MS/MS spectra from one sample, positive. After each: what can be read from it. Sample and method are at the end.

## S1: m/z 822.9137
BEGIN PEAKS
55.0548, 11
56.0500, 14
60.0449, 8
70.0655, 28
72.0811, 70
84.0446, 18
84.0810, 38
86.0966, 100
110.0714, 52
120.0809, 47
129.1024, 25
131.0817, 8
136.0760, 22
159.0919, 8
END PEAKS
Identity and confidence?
Fragments with one fitting formula: 159.0919 C10H11N2+, 136.0760 C8H10NO+, 131.0817 C5H11N2O2+, 129.1024 C6H13N2O+, 120.0809 C8H10N+, 110.0714 C5H8N3+, 86.0966 C5H12N+, 84.0810 C5H10N+, 84.0446 C4H6NO+, 72.0811 C4H10N+, 70.0655 C4H8N+, 60.0449 C2H6NO+, 56.0500 C3H6N+, 55.0548 C4H7+. It comes off at 3.7 min.

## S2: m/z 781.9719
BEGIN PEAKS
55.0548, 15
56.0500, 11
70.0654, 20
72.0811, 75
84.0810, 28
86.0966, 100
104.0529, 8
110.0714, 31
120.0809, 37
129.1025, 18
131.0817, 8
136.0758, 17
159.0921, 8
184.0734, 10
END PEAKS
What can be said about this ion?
Fragments with one fitting formula: 159.0921 C10H11N2+, 136.0758 C8H10NO+, 131.0817 C5H11N2O2+, 129.1025 C6H13N2O+, 120.0809 C8H10N+, 110.0714 C5H8N3+, 86.0966 C5H12N+, 84.0810 C5H10N+, 72.0811 C4H10N+, 70.0654 C4H8N+, 56.0500 C3H6N+, 55.0548 C4H7+. It comes off at 3.7 min.

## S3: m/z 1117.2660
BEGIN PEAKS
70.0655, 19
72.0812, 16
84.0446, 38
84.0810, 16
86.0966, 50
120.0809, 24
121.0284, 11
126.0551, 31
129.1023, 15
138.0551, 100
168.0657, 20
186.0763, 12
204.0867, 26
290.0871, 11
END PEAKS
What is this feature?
Fragments with one fitting formula: 168.0657 C8H10NO3+, 138.0551 C7H8NO2+, 129.1023 C6H13N2O+, 126.0551 C6H8NO2+, 120.0809 C8H10N+, 86.0966 C5H12N+, 84.0810 C5H10N+, 84.0446 C4H6NO+, 72.0812 C4H10N+, 70.0655 C4H8N+. It comes off at 4.0 min.

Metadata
Instrument: Q Exactive
Method: C18 positive mode DDA Q Exactive
Run type: blank
Data set: Maternal Infant Mouse Antibiotics
Keywords: antibiotics, milk
Accession: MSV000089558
